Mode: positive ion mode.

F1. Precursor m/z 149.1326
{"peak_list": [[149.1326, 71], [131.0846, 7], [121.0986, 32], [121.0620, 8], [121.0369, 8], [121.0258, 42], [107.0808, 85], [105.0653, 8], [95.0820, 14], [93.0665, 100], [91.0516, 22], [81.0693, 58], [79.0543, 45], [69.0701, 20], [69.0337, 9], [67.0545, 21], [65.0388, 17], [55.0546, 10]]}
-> The ion is C11H17+. This ion alone may not settle the call. It comes off at 10.9 min.

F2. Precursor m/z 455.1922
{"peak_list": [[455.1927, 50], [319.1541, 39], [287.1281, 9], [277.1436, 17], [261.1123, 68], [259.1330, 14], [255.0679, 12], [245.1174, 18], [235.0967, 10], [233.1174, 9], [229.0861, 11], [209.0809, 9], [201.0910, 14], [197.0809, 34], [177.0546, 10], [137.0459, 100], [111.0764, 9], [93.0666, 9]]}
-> No formula scored well. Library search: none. It comes off at 11.3 min.

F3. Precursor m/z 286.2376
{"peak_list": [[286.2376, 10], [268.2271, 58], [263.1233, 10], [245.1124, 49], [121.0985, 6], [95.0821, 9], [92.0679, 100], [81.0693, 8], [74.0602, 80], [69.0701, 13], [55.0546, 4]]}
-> Likely formula C16H31NO3 ([M+H]+, ion C16H32NO3+). Some main peaks are unassigned, so the spectrum may be mixed. It comes off at 11.2 min.

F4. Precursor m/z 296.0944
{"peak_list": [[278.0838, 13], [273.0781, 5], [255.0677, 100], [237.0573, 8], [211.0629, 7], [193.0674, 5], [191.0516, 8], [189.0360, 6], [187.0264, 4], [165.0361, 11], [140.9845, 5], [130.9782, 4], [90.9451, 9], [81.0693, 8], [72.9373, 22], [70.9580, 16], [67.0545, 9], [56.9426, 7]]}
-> Reads as iron adduct ion (FeC14H21N2Na+). It comes off at 11.3 min.

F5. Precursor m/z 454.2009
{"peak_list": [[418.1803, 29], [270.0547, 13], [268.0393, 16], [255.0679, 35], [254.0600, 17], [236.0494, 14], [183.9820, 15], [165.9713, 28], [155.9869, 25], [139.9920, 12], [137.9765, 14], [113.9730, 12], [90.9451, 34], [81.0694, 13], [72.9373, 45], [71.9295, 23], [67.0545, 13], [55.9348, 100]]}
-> Reads as iron adduct ion (FeC17H39N4O4Cl+). It comes off at 11.3 min.

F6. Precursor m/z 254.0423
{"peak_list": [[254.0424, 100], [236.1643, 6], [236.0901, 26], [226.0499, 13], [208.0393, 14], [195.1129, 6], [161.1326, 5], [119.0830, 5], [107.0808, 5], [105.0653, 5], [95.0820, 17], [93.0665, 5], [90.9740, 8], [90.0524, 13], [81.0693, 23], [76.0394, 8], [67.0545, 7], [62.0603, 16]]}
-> By mass alone: 107.0808 C3H11N2O2+, 105.0653 C3H9N2O2+, 76.0394 C2H6NO2+, 67.0545 C5H7+. No formula scored well. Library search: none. It comes off at 11.0 min.

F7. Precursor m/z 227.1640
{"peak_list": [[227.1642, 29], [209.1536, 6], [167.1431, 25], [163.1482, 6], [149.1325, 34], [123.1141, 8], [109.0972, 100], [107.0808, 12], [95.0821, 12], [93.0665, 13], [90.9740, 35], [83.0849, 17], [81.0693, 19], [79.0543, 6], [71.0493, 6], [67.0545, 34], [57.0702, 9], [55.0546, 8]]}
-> The ion is C13H23O3+. Some main peaks are unassigned, so the spectrum may be mixed. It comes off at 11.2 min.

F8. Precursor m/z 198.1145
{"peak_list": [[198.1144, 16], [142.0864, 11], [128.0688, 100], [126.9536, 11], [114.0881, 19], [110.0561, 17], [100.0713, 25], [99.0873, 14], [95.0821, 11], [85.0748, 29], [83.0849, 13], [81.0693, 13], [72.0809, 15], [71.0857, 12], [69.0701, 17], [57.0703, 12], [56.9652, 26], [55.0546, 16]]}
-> By mass alone: 72.0809 C4H10N+, 71.0857 C5H11+, 69.0701 C5H9+. No formula scored well. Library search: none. It comes off at 11.0 min.

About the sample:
Source: Caenorhabditis elegans
Mass spectrometer: Q Exactive HF
Genotype: cest-33 mutant
Method: positive ion mode
Material: spent medium (exo-metabolome)
Dataset: Modular metabolite assembly in C. elegans depends on carboxylesterases and formation of lysosome-related organelles
